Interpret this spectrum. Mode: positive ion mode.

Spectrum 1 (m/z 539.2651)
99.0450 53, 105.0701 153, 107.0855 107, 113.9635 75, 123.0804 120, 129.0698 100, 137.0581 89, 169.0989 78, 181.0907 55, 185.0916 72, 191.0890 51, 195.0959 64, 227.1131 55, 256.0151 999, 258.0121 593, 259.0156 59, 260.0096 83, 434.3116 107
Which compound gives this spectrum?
By mass alone: 129.0698 C10H9+, 107.0855 C8H11+, 105.0701 C8H9+, 99.0450 C5H7O2+. No confident formula. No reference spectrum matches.
